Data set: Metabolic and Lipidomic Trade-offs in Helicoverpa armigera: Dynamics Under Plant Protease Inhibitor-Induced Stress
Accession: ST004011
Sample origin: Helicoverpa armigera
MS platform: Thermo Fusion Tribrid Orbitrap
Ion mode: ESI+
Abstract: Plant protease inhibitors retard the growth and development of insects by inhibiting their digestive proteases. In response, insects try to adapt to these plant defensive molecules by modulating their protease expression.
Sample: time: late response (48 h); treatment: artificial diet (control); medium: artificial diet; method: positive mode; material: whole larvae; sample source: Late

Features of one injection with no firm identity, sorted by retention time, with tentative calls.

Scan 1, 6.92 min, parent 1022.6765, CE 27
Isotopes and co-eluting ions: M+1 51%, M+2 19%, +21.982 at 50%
top (over 60%) at m/z 227.1744 [C12H23N2O2+] 441.2686 685.4475.
high (25 to 60%) at m/z 86.0959 [C5H12N+] 229.1172 [C10H17N2O4+] 338.2309 356.2407 [C19H34NO5+] 373.0332 405.9884 406.0504 451.3149 469.3257 508.8517 556.8214 582.4074 787.2954 860.7448 890.6017.
Call: Tentatively CC(C)CCCCCCCCCC1CC(=O)NC(CC(=O)O)C(=O)NC(CC(C)C)C(=O)NC(CC(C)C)C(=O)NC(C(C)C)C(=O)NC(C(C)C)C(=O)NC(CCC(=O)O)C(=O)NC(CC(C)C)C(=O)O1 or a related isomer (C52H91N7O13, [M+H]+). Class: Peptidomimetics. Estimated probability 0.51.
Structure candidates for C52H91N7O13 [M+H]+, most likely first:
Surfactin B, CC(C)CCCCCCCCC1CC(=O)NC(CCC(=O)O)C(=O)NC(CC(C)C)C(=O)NC(CC(C)C)C(=O)NC(C(C)C)C(=O)NC(CC(=O)O)C(=O)NC(CC(C)C)C(=O)NC(CC(C)C)C(=O)O1 (0.20)
Surfactin, CCCCCCCCCCCC1CC(=O)NC(CCC(=O)O)C(=O)NC(CC(C)C)C(=O)NC(CC(C)C)C(=O)NC(C(C)C)C(=O)NC(CC(=O)O)C(=O)NC(CC(C)C)C(=O)NC(CC(C)C)C(=O)O1 (0.17)
CCC(C)CCCCCCCC1CC(=O)NC(CCC(=O)O)C(=O)NC(CC(C)C)C(=O)NC(CC(C)C)C(=O)NC(C(C)C)C(=O)NC(CC(=O)O)C(=O)NC(CC(C)C)C(=O)NC(CC(C)C)C(=O)O1 (0.05)
CC(C)CCCCCCCCCC1CC(=O)NC(CC(=O)O)C(=O)NC(CC(C)C)C(=O)NC(CC(C)C)C(=O)NC(C(C)C)C(=O)NC(C(C)C)C(=O)NC(CCC(=O)O)C(=O)NC(CC(C)C)C(=O)O1 (0.04)
CCC(C)C1NC(=O)C(CC(C)C)NC(=O)C(CC(=O)O)NC(=O)C(C(C)C)NC(=O)C(CC(C)C)NC(=O)C(CC(C)C)NC(=O)C(CCC(=O)O)NC(=O)CC(CCCCCCCCC(C)C)OC1=O (0.04)
not listed (0.50)

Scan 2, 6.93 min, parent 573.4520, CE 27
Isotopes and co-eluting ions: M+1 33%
top (over 60%) at m/z 161.1313 [C12H17+] 277.2139 [C18H29O2+] 555.4366 [C36H59O4+ loss of H2O] 573.4476 [precursor].
high (25 to 60%) at m/z 81.0693 [C6H9+] 95.0849 [C7H11+] 97.1006 [C7H13+] 109.1003 [C8H13+] 119.0845 [C9H11+] 123.1158 [C9H15+] 133.1001 [C10H13+] 137.1311 [C10H17+] 147.1157 [C11H15+] 387.3222 [C26H43O2+] 537.4290 [C36H57O3+ loss of 2 H2O].
mid (5 to 25%) at m/z 125.0951 [C8H13O+] 173.1307 [C13H17+] 409.3546.
Call: Ion formula probably C36H61O5+. A better scan would help confirm this. Estimated probability 0.77.

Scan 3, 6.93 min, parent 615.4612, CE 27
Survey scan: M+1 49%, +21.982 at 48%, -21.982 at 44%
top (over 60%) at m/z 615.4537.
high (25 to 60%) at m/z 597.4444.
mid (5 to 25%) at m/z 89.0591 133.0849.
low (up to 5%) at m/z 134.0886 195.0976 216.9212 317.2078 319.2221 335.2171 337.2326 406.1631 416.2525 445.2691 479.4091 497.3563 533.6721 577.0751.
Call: Small ions: 133.0849 C6H13O3+, 89.0591 C4H9O2+. Commonly read as 133.0849 (polyethylene glycol unit), 89.0591 (polyethylene glycol unit), though other structures fit. No confident formula. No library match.

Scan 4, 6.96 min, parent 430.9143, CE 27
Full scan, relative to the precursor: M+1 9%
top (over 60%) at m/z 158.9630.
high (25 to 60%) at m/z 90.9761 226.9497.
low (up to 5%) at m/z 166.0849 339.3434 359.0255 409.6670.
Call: Reads as salt cluster ion (C6H6O12Na7+). Estimated probability 0.84.

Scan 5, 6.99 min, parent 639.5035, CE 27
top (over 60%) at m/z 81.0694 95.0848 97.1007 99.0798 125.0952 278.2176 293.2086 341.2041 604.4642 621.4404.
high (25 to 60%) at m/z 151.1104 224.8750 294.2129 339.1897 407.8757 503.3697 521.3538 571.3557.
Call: Ion formula probably C37H68NO7+. The selected precursor is its M+1 isotope peak. Estimated probability 0.70.

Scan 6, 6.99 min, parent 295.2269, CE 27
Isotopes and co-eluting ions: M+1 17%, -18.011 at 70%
top (over 60%) at m/z 81.0692 [C6H9+] 90.9760 93.0695 [C7H9+] 95.0848 [C7H11+] 107.0845 [C8H11+] 151.1105 [C10H15O+] 277.2131.
high (25 to 60%) at m/z 91.0536 [C7H7+] 99.0797 [C6H11O+] 109.1004 [C8H13+] 119.0846 [C9H11+] 121.1002 [C9H13+] 125.0952 [C8H13O+] 133.1002 [C10H13+] 135.1158 [C10H15+] 147.1156 [C11H15+] 148.8434 161.1309 [C12H17+].
Call: Composition C18H31O3+; not identified further. Estimated probability 1.00.

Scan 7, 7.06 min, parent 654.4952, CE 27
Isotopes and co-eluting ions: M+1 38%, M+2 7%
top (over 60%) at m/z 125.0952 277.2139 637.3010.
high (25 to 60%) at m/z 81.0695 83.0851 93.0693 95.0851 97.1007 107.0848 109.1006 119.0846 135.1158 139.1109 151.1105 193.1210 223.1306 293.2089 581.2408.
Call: Small ions: 139.1109 C9H15O+, 135.1158 C10H15+, 125.0952 C8H13O+, 119.0846 C9H11+, 109.1006 C8H13+, 107.0848 C8H11+, 97.1007 C7H13+, 95.0851 C7H11+, 93.0693 C7H9+, 83.0851 C6H11+, 81.0695 C6H9+. No confident formula. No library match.

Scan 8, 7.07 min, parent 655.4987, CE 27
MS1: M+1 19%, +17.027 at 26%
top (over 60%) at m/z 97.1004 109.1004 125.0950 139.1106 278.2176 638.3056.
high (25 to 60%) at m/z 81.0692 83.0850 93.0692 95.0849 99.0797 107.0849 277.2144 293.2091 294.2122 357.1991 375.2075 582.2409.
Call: Small ions: 139.1106 C9H15O+, 125.0950 C8H13O+, 109.1004 C8H13+, 107.0849 C8H11+, 99.0797 C6H11O+, 97.1004 C7H13+, 95.0849 C7H11+, 93.0692 C7H9+, 83.0850 C6H11+, 81.0692 C6H9+. No confident formula. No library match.
